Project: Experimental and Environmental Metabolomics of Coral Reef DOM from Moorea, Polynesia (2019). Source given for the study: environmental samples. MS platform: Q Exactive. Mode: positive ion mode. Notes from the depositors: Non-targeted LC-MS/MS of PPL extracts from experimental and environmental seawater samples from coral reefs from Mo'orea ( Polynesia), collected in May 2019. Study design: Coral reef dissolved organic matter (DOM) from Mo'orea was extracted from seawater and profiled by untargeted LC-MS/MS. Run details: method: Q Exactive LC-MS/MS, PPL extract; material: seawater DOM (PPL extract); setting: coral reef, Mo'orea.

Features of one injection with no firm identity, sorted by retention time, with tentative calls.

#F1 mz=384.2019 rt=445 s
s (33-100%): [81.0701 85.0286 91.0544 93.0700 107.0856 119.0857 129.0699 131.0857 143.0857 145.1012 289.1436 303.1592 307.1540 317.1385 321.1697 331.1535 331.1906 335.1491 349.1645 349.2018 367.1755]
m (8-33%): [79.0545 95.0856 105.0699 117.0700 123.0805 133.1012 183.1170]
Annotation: C19H30NO7+; most likely C19H26O7 as [M+NH4]+. No structure assigned.
Assigned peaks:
- 79.0545 C6H7+
- 81.0701 C6H9+
- 85.0286 C4H5O2+
- 91.0544 C7H7+
- 93.0700 C7H9+
- 95.0856 C7H11+
- 105.0699 C8H9+
- 107.0856 C8H11+
- 117.0700 C9H9+
- 119.0857 C9H11+
- 123.0805 C8H11O+
- 129.0699 C10H9+
- 131.0857 C10H11+
- 133.1012 C10H13+
- 143.0857 C11H11+
- 145.1012 C11H13+
- 183.1170 C14H15+
- 289.1436 C17H21O4+
- 303.1592 C18H23O4+
- 307.1540 C17H23O5+
- 317.1385 C18H21O5+
- 321.1697 C18H25O5+
- 331.1535 C19H23O5+
- 335.1491 C18H23O6+
- 349.1645 C19H25O6+
- 367.1755 C19H27O7+

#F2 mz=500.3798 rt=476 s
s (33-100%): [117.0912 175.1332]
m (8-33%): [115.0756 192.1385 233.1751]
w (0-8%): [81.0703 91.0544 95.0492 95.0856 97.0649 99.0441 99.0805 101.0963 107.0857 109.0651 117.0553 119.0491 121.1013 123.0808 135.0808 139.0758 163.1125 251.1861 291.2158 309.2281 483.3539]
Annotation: Likely PPG (8), CC(O)COC(C)COC(C)COC(C)COC(C)COC(C)COC(C)COC(C)CO (C24H50O9, [M+NH4]+). Class: Organooxygen compounds.
Assigned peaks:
- 99.0805 C6H11O+
- 115.0756 C6H11O2+
- 117.0912 C6H13O2+
- 175.1332 C9H19O3+
- 192.1385 C12H18NO+
- 233.1751 C12H25O4+
- 483.3539 C24H51O9+
Structure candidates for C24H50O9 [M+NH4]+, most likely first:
- PPG (8), CC(O)COC(C)COC(C)COC(C)COC(C)COC(C)COC(C)COC(C)CO, p=0.74
- OCCCOCCCOCCCOCCCOCCCOCCCOCCCOCCCO, p=0.05
- CC(O)COC(C)COC(C)COC(C)COCC(C)OCC(C)OCC(C)OCC(C)O, p=0.04
- not listed, p=0.17

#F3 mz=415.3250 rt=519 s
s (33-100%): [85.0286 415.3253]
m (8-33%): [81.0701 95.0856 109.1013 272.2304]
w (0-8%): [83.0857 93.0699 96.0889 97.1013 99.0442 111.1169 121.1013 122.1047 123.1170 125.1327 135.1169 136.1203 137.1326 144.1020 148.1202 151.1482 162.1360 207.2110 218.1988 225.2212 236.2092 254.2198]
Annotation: By mass alone: 144.1020 C7H14NO2+, 137.1326 C10H17+, 123.1170 C9H15+, 111.1169 C8H15+, 109.1013 C8H13+, 97.1013 C7H13+, 95.0856 C7H11+, 85.0286 C4H5O2+, 83.0857 C6H11+, 81.0701 C6H9+.

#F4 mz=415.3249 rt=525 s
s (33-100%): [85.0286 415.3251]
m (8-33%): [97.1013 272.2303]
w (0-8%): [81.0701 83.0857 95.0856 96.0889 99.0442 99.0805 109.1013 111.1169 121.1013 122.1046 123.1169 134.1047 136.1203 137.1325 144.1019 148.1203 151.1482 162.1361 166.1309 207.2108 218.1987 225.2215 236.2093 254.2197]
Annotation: By mass alone: 144.1019 C7H14NO2+, 137.1325 C10H17+, 123.1169 C9H15+, 111.1169 C8H15+, 109.1013 C8H13+, 97.1013 C7H13+, 95.0856 C7H11+, 85.0286 C4H5O2+, 83.0857 C6H11+, 81.0701 C6H9+.

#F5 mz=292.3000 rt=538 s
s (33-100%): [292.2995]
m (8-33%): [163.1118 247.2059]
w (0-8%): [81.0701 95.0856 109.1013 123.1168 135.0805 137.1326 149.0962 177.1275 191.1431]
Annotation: By mass alone: 123.1168 C9H15+, 109.1013 C8H13+, 95.0856 C7H11+, 81.0701 C6H9+.

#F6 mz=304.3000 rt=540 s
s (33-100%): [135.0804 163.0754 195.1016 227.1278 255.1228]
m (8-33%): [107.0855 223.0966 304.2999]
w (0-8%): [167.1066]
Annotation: Best ion formula, uncertain: C21H38N+. This scan alone may not settle the call. Some main peaks are unassigned, so the spectrum may be mixed.

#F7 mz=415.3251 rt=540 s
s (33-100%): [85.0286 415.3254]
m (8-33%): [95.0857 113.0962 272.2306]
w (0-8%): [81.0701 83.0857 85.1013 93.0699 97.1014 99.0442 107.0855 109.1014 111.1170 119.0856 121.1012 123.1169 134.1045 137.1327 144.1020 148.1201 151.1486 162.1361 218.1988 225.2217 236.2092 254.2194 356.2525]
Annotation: By mass alone: 144.1020 C7H14NO2+, 137.1327 C10H17+, 123.1169 C9H15+, 113.0962 C7H13O+, 111.1170 C8H15+, 109.1014 C8H13+, 99.0442 C5H7O2+, 97.1014 C7H13+, 95.0857 C7H11+, 85.1013 C6H13+, 85.0286 C4H5O2+, 83.0857 C6H11+, 81.0701 C6H9+.

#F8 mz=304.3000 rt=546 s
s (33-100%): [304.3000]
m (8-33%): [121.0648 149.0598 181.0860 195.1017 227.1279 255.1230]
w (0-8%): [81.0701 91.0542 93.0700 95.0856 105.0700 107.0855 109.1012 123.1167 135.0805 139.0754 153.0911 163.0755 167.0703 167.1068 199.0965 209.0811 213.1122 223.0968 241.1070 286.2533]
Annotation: Best ion formula, uncertain: C21H38N+. This scan alone may not settle the call.

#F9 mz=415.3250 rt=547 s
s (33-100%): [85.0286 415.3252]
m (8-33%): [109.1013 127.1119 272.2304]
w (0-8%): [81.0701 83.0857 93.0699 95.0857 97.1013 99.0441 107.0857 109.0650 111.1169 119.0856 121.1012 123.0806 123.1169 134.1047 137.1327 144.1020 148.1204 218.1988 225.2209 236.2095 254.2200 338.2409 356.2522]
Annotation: By mass alone: 144.1020 C7H14NO2+, 127.1119 C8H15O+, 123.1169 C9H15+, 109.1013 C8H13+, 107.0857 C8H11+, 99.0441 C5H7O2+, 97.1013 C7H13+, 95.0857 C7H11+, 85.0286 C4H5O2+, 83.0857 C6H11+, 81.0701 C6H9+.

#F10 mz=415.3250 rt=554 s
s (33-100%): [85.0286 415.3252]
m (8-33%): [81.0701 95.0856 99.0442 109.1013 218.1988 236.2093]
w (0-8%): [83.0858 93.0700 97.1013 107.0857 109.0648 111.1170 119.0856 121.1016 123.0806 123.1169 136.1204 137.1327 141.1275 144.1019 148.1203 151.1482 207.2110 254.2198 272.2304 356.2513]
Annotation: By mass alone: 144.1019 C7H14NO2+, 141.1275 C9H17O+, 137.1327 C10H17+, 123.1169 C9H15+, 111.1170 C8H15+, 109.1013 C8H13+, 99.0442 C5H7O2+, 97.1013 C7H13+, 95.0856 C7H11+, 93.0700 C7H9+, 85.0286 C4H5O2+, 83.0858 C6H11+, 81.0701 C6H9+.

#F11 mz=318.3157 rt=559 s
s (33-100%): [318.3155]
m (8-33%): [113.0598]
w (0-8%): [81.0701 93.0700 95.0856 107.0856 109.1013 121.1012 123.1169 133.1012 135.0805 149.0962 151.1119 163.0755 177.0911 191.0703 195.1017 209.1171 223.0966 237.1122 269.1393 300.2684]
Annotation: By mass alone: 121.1012 C9H13+, 113.0598 C6H9O2+, 109.1013 C8H13+, 107.0856 C8H11+, 95.0856 C7H11+, 93.0700 C7H9+, 81.0701 C6H9+.

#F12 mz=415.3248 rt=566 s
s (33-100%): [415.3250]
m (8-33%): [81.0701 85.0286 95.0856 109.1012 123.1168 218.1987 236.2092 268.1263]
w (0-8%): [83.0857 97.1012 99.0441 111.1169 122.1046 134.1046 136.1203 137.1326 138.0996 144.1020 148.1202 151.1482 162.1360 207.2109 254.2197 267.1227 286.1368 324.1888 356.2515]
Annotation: Losses from the precursor: C3H9N to 356.2515. By mass alone: 151.1482 C11H19+, 144.1020 C7H14NO2+, 137.1326 C10H17+, 123.1168 C9H15+, 111.1169 C8H15+, 109.1012 C8H13+, 99.0441 C5H7O2+, 97.1012 C7H13+, 95.0856 C7H11+, 85.0286 C4H5O2+, 83.0857 C6H11+, 81.0701 C6H9+.

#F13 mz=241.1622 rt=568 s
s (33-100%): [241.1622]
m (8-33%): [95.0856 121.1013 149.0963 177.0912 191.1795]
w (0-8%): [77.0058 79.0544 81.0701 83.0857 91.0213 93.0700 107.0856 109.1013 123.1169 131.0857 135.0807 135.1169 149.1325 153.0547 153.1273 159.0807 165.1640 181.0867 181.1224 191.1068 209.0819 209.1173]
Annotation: C14H25OS+; most likely C14H24OS as [M+H]+. No structure assigned. This scan alone may not settle the call.
Assigned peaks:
- 77.0058 C2H5OS+
- 81.0701 C6H9+
- 91.0213 C3H7OS+
- 93.0700 C7H9+
- 95.0856 C7H11+
- 107.0856 C8H11+
- 109.1013 C8H13+
- 121.1013 C9H13+
- 123.1169 C9H15+
- 131.0857 C10H11+
- 135.0807 C9H11O+
- 135.1169 C10H15+
- 149.0963 C10H13O+
- 149.1325 C11H17+
- 165.1640 C12H21+
- 191.1795 C14H23+
- 241.1622 precursor

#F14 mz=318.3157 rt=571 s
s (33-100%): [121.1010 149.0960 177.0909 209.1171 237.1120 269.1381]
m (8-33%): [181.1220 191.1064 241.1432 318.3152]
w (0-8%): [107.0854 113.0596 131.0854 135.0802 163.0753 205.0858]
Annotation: By mass alone: 121.1010 C9H13+, 113.0596 C6H9O2+.

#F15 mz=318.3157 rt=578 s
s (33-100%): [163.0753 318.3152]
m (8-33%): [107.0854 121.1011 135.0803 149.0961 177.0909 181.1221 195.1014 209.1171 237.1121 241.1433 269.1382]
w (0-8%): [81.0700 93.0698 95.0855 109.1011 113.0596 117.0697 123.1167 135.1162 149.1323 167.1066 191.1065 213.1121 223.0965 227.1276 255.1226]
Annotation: By mass alone: 121.1011 C9H13+, 107.0854 C8H11+.
